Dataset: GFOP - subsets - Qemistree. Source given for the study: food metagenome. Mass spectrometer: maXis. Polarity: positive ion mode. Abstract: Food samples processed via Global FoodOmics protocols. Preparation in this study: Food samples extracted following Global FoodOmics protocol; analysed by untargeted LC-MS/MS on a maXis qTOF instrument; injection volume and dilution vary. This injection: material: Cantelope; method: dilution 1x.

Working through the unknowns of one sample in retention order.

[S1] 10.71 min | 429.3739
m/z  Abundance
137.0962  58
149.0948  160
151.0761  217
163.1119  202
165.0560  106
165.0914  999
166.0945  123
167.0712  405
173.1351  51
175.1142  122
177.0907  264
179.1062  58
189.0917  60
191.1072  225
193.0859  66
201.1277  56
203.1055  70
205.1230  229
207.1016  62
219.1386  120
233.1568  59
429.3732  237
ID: Ion formula probably C29H49O2+.
Structure candidates, most likely first: Cc1c(C)c2c(c(C)c1O)C=CC(C)(CCCC(C)CCCC(C)CCCC(C)C)O2 as [M+H]+ (0.30); Tocopherylquinone, CC1=C(C)C(=O)C(CCC(C)(O)CCCC(C)CCCC(C)CCCC(C)C)=C(C)C1=O as [M+H-H2O]+ (0.07); none of these (0.63)
Assigned peaks: 429.3732 C29H49O2+ precursor; 219.1386 C14H19O2+; 205.1230 C13H17O2+; 201.1277 C14H17O+; 191.1072 C12H15O2+; 189.0917 C12H13O2+; 179.1062 C11H15O2+; 177.0907 C11H13O2+; 165.0914 C10H13O2+; 163.1119 C11H15O+; 151.0761 C9H11O2+; 137.0962 C9H13O+

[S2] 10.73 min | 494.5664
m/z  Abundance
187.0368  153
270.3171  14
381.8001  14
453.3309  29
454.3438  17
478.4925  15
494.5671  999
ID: Ion formula probably C34H72N+. A better scan would help confirm this.

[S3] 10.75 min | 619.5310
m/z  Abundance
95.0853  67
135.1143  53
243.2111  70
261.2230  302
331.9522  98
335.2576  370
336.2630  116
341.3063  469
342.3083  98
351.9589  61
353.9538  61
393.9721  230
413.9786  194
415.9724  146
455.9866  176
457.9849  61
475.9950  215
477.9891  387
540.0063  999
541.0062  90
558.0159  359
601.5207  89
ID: Ion formula C39H71O5+; adduct and structure open. Some main peaks are unassigned, so the spectrum may be mixed.

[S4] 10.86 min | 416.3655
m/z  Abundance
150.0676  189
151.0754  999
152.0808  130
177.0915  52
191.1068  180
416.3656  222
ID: Tentative formulas, best first: C24H51NO2P+, score 0.13. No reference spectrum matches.

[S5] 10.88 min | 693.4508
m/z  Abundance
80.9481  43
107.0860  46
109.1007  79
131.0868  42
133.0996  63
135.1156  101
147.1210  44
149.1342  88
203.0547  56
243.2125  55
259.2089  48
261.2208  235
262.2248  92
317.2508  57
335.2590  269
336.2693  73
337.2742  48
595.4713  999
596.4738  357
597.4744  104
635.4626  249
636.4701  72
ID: Losses from the precursor: H3PO4 to 595.4713. Small ions: 109.1007 C8H13+. No formula scored well. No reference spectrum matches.

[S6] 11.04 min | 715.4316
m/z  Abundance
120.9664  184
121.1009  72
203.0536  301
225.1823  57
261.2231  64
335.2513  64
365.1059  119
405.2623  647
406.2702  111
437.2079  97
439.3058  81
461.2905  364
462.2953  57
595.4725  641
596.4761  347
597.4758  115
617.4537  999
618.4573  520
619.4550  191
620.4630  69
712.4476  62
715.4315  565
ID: Ion C39H65NaO8P+, likely [M+Na]+ of C39H65O8P; structure open.

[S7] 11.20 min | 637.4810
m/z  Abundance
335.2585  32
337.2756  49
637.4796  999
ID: Ion formula C39H66NaO5+; adduct and structure open. This ion alone may not settle the call.

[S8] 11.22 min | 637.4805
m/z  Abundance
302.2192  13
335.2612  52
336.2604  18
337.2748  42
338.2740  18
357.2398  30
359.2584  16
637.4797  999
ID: Ion formula probably C39H66NaO5+. A better scan would help confirm this.

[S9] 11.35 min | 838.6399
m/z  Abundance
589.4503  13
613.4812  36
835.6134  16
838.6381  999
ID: Ion formula C46H89NNaO10+; adduct and structure open. This ion alone may not settle the call.

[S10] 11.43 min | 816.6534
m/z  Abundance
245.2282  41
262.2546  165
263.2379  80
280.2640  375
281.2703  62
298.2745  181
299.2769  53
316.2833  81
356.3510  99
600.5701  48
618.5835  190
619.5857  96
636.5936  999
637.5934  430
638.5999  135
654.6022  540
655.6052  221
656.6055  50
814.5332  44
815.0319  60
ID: A weak lead: HexCer 40:1;O4, C46H89NO10, [M+H]+.
Assigned peaks: 654.6022 C40H80NO5+; 637.5934 C44H77O2+; 636.5936 C40H78NO4+; 618.5835 C40H76NO3+; 356.3510 C22H46NO2+; 316.2833 C18H38NO3+; 298.2745 C18H36NO2+; 280.2640 C18H34NO+; 263.2379 C18H31O+

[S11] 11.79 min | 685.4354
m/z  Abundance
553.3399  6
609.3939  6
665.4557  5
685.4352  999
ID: Ion formula probably C42H63NaO4P+. This ion alone may not settle the call.

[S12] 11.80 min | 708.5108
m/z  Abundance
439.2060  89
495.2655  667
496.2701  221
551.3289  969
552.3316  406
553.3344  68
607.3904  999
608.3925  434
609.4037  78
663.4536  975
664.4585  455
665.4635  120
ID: Losses from the precursor: C2H7N to 663.4536. Tentative formulas, best first: C46H66N3O3+, score 0.15. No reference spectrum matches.

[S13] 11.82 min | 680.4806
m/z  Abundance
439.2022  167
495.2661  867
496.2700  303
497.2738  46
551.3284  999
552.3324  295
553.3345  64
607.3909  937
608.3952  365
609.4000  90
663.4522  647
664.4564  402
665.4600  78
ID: Likely Tris(2,4-di-tert-butylphenyl)phosphate, CC(C)(C)c1ccc(OP(=O)(Oc2ccc(C(C)(C)C)cc2C(C)(C)C)Oc2ccc(C(C)(C)C)cc2C(C)(C)C)c(C(C)(C)C)c1 (C42H63O4P, [M+NH4]+). Likely class: Organic phosphoric acids and derivatives.
Structure candidates for C42H63O4P [M+NH4]+, most likely first: Tris(2,4-di-tert-butylphenyl)phosphate, CC(C)(C)c1ccc(OP(=O)(Oc2ccc(C(C)(C)C)cc2C(C)(C)C)Oc2ccc(C(C)(C)C)cc2C(C)(C)C)c(C(C)(C)C)c1 (0.80); none of these (0.20)
Assigned peaks: 663.4522 C42H64O4P+ (loss of NH3); 607.3909 C38H56O4P+ (loss of C4H11N); 551.3284 C34H48O4P+; 495.2661 C30H40O4P+; 439.2022 C26H32O4P+

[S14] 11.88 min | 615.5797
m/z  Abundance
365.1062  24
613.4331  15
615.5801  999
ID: Ion formula C38H76N2NaO2+; adduct and structure open. This ion alone may not settle the call.

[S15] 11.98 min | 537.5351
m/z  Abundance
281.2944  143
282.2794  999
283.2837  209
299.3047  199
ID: Tentatively N-[2-(hexadecanoylamino)ethyl]hexadecanamide, CCCCCCCCCCCCCCCC(=O)NCCNC(=O)CCCCCCCCCCCCCCC or a related isomer (C34H68N2O2, [M+H]+). Likely class: Fatty Acyls.
Structure candidates for C34H68N2O2 [M+H]+, most likely first: N-[2-(hexadecanoylamino)ethyl]hexadecanamide, CCCCCCCCCCCCCCCC(=O)NCCNC(=O)CCCCCCCCCCCCCCC (0.68); none of these (0.32)
Assigned peaks: 299.3047 C18H39N2O+; 282.2794 C18H36NO+; 281.2944 C18H37N2+

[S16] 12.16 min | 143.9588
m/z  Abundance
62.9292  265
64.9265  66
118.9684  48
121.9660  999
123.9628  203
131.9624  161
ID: Reads as inorganic or metal-containing ion.

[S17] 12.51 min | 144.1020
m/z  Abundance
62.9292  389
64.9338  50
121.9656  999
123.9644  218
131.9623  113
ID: Reads as inorganic or metal-containing ion.

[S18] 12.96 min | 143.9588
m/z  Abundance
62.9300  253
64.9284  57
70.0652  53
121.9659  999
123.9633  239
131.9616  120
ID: Reads as inorganic or metal-containing ion.

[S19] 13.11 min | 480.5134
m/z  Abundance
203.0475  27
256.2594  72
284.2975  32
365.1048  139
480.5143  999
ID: Ion formula probably C32H66NO+. A better scan would help confirm this.

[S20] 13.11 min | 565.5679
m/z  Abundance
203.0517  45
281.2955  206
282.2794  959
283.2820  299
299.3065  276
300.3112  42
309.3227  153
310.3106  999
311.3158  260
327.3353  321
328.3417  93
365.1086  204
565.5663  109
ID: Tentatively N-[2-(hexadecanoylamino)ethyl]octadecanamide, CCCCCCCCCCCCCCCCCC(=O)NCCNC(=O)CCCCCCCCCCCCCCC or a related isomer (C36H72N2O2, [M+H]+).
Structure candidates for C36H72N2O2 [M+H]+, most likely first: N-[2-(hexadecanoylamino)ethyl]octadecanamide, CCCCCCCCCCCCCCCCCC(=O)NCCNC(=O)CCCCCCCCCCCCCCC (0.62); none of these (0.38)
Assigned peaks: 565.5663 C36H73N2O2+ precursor; 327.3353 C20H43N2O+; 310.3106 C20H40NO+; 299.3065 C18H39N2O+; 282.2794 C18H36NO+; 281.2955 C18H37N2+

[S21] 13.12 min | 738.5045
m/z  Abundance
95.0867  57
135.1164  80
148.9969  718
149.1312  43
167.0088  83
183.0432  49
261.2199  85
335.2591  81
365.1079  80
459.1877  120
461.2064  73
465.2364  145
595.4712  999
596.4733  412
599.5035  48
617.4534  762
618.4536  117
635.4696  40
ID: Probably PE 36:5, C41H72NO8P, as [M+H]+.
Assigned peaks: 635.4696 C41H63O5+; 618.4536 C40H60NO4+; 617.4534 C34H66O7P+; 599.5035 C39H67O4+; 335.2591 C21H35O3+; 183.0432 C12H7O2+; 135.1164 C10H15+

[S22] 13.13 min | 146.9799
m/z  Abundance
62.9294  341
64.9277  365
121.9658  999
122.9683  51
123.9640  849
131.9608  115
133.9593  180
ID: Reads as inorganic or metal-containing ion.
